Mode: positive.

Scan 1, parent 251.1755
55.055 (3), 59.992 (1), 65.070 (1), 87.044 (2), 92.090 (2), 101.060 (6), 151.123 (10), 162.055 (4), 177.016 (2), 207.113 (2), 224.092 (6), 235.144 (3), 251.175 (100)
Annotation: Best ion formula, uncertain: C14H23N2O2+. Confidence 0.80. RT = 2.0 min.
Peak formulas, by exact mass: m/z 55.055 C4H7+; m/z 87.044 C4H7O2+; m/z 101.060 C5H9O2+; m/z 151.123 C9H15N2+; m/z 207.113 C11H15N2O2+; m/z 235.144 C13H19N2O2+; m/z 251.175 C14H23N2O2+ (precursor)

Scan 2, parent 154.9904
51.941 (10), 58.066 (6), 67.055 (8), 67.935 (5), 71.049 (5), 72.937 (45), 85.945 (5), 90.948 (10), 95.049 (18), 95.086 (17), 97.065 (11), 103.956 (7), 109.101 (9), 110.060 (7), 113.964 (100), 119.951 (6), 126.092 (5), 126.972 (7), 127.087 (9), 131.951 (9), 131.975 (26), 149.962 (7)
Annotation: Probably not a sample metabolite as such: iron adduct ion, FeC4H7N2O+. Confidence 0.96. RT = 2.0 min

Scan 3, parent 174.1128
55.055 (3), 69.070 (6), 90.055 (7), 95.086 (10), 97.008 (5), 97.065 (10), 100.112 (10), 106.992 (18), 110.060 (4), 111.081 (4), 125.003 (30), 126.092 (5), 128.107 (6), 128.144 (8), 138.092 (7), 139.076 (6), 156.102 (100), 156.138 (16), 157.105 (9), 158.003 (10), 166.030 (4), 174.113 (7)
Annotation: Likely formula C8H15NO3 ([M+H]+, ion C8H16NO3+). Confidence 0.77. RT = 2.0 min.
Peak formulas, by exact mass: m/z 69.070 C5H9+; m/z 90.055 C3H8NO2+; m/z 95.086 C7H11+; m/z 97.065 C6H9O+; m/z 100.112 C6H14N+; m/z 126.092 C7H12NO+; m/z 128.107 C7H14NO+; m/z 138.092 C8H12NO+; m/z 139.076 C8H11O2+; m/z 156.102 C8H14NO2+; m/z 174.113 C8H16NO3+ (precursor)

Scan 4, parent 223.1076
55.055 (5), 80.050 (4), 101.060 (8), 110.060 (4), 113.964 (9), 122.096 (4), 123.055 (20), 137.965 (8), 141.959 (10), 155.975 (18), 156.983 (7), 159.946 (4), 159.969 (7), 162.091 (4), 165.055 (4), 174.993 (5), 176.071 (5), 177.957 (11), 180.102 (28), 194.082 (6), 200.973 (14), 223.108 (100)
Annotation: Tentatively 5-(3-carbamoylpyridin-1-ium-1-yl)pentanoic acid, NC(=O)c1ccc[n+](CCCCC(=O)O)c1 (C11H15N2O3, [M]+). Confidence 0.50. RT = 2.0 min.
Peak formulas, by exact mass: m/z 55.055 C4H7+; m/z 80.050 C5H6N+; m/z 101.060 C5H9O2+; m/z 110.060 C6H8NO+; m/z 122.096 C8H12N+; m/z 123.055 C6H7N2O+; m/z 162.091 C10H12NO+; m/z 165.055 C9H9O3+; m/z 176.071 C10H10NO2+; m/z 180.102 C10H14NO2+; m/z 194.082 C10H12NO3+; m/z 223.108 C11H15N2O3+ (precursor)
Chance of each structure for C11H15N2O3 [M]+: 5-(3-carbamoylpyridin-1-ium-1-yl)pentanoic acid, NC(=O)c1ccc[n+](CCCCC(=O)O)c1 (0.50); 5-(4-carbamoylpyridin-1-ium-1-yl)pentanoic acid, NC(=O)c1cc[n+](CCCCC(=O)O)cc1 (0.06); other (0.44)

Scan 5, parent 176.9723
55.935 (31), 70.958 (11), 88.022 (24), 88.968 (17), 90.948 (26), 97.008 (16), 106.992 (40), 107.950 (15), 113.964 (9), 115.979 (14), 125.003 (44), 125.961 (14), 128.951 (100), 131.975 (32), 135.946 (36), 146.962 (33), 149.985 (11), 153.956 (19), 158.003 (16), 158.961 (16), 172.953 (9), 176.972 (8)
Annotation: Likely inorganic or metal-containing ion. Confidence 0.80. RT = 2.0 min

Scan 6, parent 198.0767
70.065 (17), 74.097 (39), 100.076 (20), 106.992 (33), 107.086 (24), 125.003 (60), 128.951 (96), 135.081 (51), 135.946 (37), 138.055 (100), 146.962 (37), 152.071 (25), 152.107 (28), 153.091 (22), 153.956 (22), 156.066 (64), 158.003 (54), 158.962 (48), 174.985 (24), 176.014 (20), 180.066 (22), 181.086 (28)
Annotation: Likely formula C9H11NO4 ([M+H]+, ion C9H12NO4+). Much of the strong signal is not assigned to this ion. RT = 2.0 min

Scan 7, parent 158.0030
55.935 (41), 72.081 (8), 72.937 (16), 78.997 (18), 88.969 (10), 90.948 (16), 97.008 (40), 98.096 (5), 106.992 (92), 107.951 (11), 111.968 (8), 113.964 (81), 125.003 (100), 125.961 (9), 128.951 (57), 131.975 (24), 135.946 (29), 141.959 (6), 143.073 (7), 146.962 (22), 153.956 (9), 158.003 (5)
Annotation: Probably not a sample metabolite as such: iron adduct ion, FeC5H10O2+. A better scan would help confirm this. Confidence 0.95. RT = 2.0 min

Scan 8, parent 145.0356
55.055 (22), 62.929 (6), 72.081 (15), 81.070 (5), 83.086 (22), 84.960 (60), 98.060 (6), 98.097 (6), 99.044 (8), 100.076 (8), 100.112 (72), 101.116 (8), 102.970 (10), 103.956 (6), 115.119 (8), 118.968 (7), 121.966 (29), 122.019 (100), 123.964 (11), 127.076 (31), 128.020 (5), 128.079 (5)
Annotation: By mass alone: 99.044 C5H7O2+. RT = 2.0 min

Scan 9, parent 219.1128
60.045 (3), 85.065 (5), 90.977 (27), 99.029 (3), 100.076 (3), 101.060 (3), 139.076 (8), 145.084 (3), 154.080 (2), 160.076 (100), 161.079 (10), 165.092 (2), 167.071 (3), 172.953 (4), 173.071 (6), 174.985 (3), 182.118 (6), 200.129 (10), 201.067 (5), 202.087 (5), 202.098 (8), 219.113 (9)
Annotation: [M+H]+ of C12H14N2O2; probably N-Acetylserotonin, CC(=O)NCCc1c[nH]c2ccc(O)cc12 or a near isomer. Class: Indoles and derivatives. Confidence 0.76. RT = 2.1 min.
Peak formulas, by exact mass: m/z 85.065 C5H9O+; m/z 139.076 C8H11O2+; m/z 160.076 C10H10NO+; m/z 173.071 C10H9N2O+; m/z 202.087 C12H12NO2+; m/z 219.113 C12H15N2O2+ (precursor)
Chance of each structure for C12H14N2O2 [M+H]+: N-Acetylserotonin, CC(=O)NCCc1c[nH]c2ccc(O)cc12 (0.34); other (0.66)

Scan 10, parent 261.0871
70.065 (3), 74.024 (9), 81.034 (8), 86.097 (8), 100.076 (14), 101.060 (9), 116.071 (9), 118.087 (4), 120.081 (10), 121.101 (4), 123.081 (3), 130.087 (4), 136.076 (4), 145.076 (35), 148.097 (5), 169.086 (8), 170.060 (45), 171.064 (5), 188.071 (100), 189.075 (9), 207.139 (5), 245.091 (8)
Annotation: Tentatively O=C(O)C1Cc2c([nH]c3ccccc23)C(C(=O)O)N1 (C13H12N2O4, [M+H]+). Confidence 0.52. RT = 2.1 min.
Peak formulas, by exact mass: m/z 74.024 C2H4NO2+; m/z 81.034 C5H5O+; m/z 101.060 C5H9O2+; m/z 120.081 C8H10N+; m/z 145.076 C9H9N2+; m/z 170.060 C11H8NO+; m/z 188.071 C11H10NO2+
Chance of each structure for C13H12N2O4 [M+H]+: O=C(O)C1Cc2c([nH]c3ccccc23)C(C(=O)O)N1 (0.52); O=CC(=O)NC(Cc1c[nH]c2ccccc12)C(=O)O (in silico) (0.03); other (0.45)

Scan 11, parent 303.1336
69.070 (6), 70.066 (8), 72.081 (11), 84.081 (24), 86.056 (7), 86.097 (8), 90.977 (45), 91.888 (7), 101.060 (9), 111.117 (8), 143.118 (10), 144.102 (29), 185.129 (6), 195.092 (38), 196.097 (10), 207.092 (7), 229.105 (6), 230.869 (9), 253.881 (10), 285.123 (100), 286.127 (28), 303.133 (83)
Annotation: Likely formula C16H18N2O4 ([M+H]+, ion C16H19N2O4+). Confidence 0.77. RT = 2.1 min.
Peak formulas, by exact mass: m/z 69.070 C5H9+; m/z 70.066 C4H8N+; m/z 72.081 C4H10N+; m/z 84.081 C5H10N+; m/z 86.097 C5H12N+; m/z 101.060 C5H9O2+; m/z 111.117 C8H15+; m/z 144.102 C7H14NO2+; m/z 195.092 C13H11N2+; m/z 207.092 C14H11N2+; m/z 285.123 C16H17N2O3+; m/z 303.133 C16H19N2O4+ (precursor)
Chance of each structure for C16H18N2O4 [M+H]+: Aspergillspin B, OCC(O)C(O)CC(O)c1nccc2c1[nH]c1ccccc12 (0.53); other (0.47)

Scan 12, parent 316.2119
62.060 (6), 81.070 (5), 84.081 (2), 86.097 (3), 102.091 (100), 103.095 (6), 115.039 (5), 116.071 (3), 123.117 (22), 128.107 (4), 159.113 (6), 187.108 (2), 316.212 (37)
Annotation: Likely formula C16H29NO5 ([M+H]+, ion C16H30NO5+). Class: Fatty Acyls. Confidence 0.90. RT = 2.1 min.
Peak formulas, by exact mass: m/z 62.060 C2H8NO+; m/z 81.070 C6H9+; m/z 102.091 C5H12NO+; m/z 115.039 C5H7O3+; m/z 123.117 C9H15+; m/z 128.107 C7H14NO+; m/z 316.212 C16H30NO5+ (precursor)
Chance of each structure for C16H29NO5 [M+H]+: COC(=O)CCC(=O)OCCN1C(C)(C)CC(O)CC1(C)C (0.11); CC1(C)CC(OC(=O)CCCC(=O)O)CC(C)(C)N1CCO (in silico) (0.03); COC(=O)CCC(=O)OC1CC(C)(C)N(CCO)C(C)(C)C1 (in silico) (0.03); other (0.83)

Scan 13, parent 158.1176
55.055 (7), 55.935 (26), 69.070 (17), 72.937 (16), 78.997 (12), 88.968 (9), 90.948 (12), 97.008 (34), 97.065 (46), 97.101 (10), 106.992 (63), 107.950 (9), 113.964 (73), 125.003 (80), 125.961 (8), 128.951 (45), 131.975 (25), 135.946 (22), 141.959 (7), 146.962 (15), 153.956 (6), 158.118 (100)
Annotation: Ion formula C8H16NO2+; adduct and structure open. Much of the strong signal is not assigned to this ion. RT = 2.1 min

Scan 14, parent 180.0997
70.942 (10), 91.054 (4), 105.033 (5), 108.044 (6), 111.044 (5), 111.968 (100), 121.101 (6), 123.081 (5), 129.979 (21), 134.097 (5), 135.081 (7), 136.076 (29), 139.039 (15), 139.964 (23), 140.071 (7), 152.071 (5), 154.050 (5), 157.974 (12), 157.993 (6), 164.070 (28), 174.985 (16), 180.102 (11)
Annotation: Ion formula C8H15NNaO2+; adduct and structure open. Another ion of the same compound would help confirm this. Much of the strong signal is not assigned to this ion. RT = 2.1 min

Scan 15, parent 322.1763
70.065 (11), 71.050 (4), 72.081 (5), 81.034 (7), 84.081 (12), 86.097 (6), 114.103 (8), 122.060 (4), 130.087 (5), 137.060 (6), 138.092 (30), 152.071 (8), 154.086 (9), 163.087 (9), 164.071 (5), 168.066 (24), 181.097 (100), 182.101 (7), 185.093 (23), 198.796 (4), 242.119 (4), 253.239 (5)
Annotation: Likely formula C16H23N3O4 ([M+H]+, ion C16H24N3O4+). A better scan would help confirm this. Confidence 0.75. RT = 2.2 min.
Peak formulas, by exact mass: m/z 70.065 C4H8N+; m/z 71.050 C4H7O+; m/z 72.081 C4H10N+; m/z 81.034 C5H5O+; m/z 84.081 C5H10N+; m/z 86.097 C5H12N+; m/z 114.103 C5H12N3+; m/z 122.060 C7H8NO+; m/z 130.087 C6H12NO2+; m/z 137.060 C8H9O2+; m/z 138.092 C8H12NO+; m/z 152.071 C8H10NO2+; m/z 154.086 C8H12NO2+; m/z 163.087 C9H11N2O+; m/z 164.071 C9H10NO2+; m/z 168.066 C8H10NO3+; m/z 181.097 C9H13N2O2+; m/z 185.093 C8H13N2O3+

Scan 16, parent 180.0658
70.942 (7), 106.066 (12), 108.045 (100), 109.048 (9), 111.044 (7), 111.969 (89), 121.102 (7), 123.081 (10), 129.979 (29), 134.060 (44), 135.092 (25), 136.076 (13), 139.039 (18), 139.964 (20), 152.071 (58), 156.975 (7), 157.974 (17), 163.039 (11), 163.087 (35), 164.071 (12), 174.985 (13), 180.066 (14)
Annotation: Probably not a sample metabolite as such: calcium adduct ion, CaC4H13N4Na+. Confidence 0.53. RT = 2.2 min

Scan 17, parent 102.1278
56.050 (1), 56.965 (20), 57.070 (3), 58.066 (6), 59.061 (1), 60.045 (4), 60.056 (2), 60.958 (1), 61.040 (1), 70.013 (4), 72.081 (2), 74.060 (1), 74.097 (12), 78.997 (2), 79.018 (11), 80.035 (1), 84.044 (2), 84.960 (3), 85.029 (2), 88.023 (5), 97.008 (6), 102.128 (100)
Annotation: Likely formula C6H15N ([M+H]+, ion C6H16N+). RT = 2.2 min

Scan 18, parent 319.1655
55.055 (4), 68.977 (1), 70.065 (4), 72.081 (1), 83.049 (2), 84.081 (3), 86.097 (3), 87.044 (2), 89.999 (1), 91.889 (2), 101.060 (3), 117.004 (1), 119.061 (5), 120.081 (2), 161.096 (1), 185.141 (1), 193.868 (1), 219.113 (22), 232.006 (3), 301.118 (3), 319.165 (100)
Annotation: Likely formula C17H22N2O4 ([M+H]+, ion C17H23N2O4+). A better scan would help confirm this. Confidence 0.73. RT = 2.2 min.
Peak formulas, by exact mass: m/z 55.055 C4H7+; m/z 70.065 C4H8N+; m/z 72.081 C4H10N+; m/z 83.049 C5H7O+; m/z 84.081 C5H10N+; m/z 86.097 C5H12N+; m/z 87.044 C4H7O2+; m/z 101.060 C5H9O2+; m/z 119.061 C7H7N2+; m/z 120.081 C8H10N+; m/z 161.096 C11H13O+; m/z 219.113 C12H15N2O2+; m/z 319.165 C17H23N2O4+ (precursor)

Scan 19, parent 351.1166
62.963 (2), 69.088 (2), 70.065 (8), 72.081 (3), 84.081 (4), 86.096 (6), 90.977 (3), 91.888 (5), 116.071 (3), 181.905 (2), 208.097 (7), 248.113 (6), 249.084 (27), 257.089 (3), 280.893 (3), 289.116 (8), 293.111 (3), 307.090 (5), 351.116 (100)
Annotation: Best ion formula, uncertain: C14H20N2NaO7+. Confidence 0.61. RT = 2.2 min.
Peak formulas, by exact mass: m/z 70.065 C4H8N+; m/z 72.081 C4H10N+; m/z 84.081 C5H10N+; m/z 86.096 C5H12N+; m/z 116.071 C5H10NO2+; m/z 208.097 C11H14NO3+; m/z 248.113 C10H18NO6+; m/z 249.084 C10H14N2NaO4+; m/z 289.116 C13H18N2NaO4+; m/z 293.111 C12H18N2NaO5+; m/z 307.090 C12H16N2NaO6+; m/z 351.116 C14H20N2NaO7+ (precursor)
Chance of each structure for C14H20N2O7 [M+Na]+: O=C(O)COCCOCCCNC(=O)CCN1C(=O)C=CC1=O (in silico) (0.09); O=C(O)COCCOCC(=O)NCCCCN1C(=O)C=CC1=O (0.04); other (0.87)

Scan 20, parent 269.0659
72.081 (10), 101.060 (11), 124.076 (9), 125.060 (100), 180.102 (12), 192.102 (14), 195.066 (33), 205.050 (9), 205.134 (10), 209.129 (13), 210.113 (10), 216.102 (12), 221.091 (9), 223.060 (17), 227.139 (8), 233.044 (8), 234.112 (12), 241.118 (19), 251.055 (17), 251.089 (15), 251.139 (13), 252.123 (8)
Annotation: Best ion formula, uncertain: C12H13O7+. Confidence 0.81. RT = 2.2 min.
Peak formulas, by exact mass: m/z 101.060 C5H9O2+; m/z 125.060 C7H9O2+; m/z 195.066 C10H11O4+; m/z 205.050 C11H9O4+; m/z 223.060 C11H11O5+; m/z 233.044 C12H9O5+; m/z 251.055 C12H11O6+

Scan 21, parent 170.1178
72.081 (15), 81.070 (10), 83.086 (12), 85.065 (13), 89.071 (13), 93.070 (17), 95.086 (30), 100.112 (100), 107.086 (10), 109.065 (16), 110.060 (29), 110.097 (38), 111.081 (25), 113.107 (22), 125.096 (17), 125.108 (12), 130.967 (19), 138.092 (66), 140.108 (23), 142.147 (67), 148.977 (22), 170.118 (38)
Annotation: Likely formula C9H15NO2 ([M+H]+, ion C9H16NO2+). Confidence 0.81. RT = 2.2 min.
Peak formulas, by exact mass: m/z 72.081 C4H10N+; m/z 81.070 C6H9+; m/z 83.086 C6H11+; m/z 85.065 C5H9O+; m/z 93.070 C7H9+; m/z 95.086 C7H11+; m/z 100.112 C6H14N+; m/z 107.086 C8H11+; m/z 109.065 C7H9O+; m/z 110.060 C6H8NO+; m/z 110.097 C7H12N+; m/z 111.081 C7H11O+; m/z 125.096 C8H13O+; m/z 138.092 C8H12NO+; m/z 140.108 C8H14NO+; m/z 170.118 C9H16NO2+ (precursor)

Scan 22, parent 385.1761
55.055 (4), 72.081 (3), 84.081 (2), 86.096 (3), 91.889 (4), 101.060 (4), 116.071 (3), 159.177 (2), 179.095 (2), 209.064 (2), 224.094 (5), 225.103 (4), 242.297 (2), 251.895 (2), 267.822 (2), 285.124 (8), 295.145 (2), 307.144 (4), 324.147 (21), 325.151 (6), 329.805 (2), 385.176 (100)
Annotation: Likely formula C21H24N2O5 ([M+H]+, ion C21H25N2O5+). A better scan would help confirm this. Confidence 0.72. RT = 2.2 min.
Peak formulas, by exact mass: m/z 55.055 C4H7+; m/z 72.081 C4H10N+; m/z 84.081 C5H10N+; m/z 86.096 C5H12N+; m/z 101.060 C5H9O2+; m/z 116.071 C5H10NO2+; m/z 179.095 C10H13NO2+•; m/z 224.094 C14H12N2O+•; m/z 225.103 C14H13N2O+; m/z 285.124 C16H17N2O3+; m/z 295.145 C18H19N2O2+; m/z 307.144 C19H19N2O2+; m/z 324.147 C19H20N2O3+•; m/z 385.176 C21H25N2O5+ (precursor)
Chance of each structure for C21H21NO5 [M+NH4]+: (4-oxo-3-phenoxychromen-7-yl) 2-amino-3-methylpentanoate, CCC(C)C(N)C(=O)Oc1ccc2c(=O)c(Oc3ccccc3)coc2c1 (0.11); other (0.89)
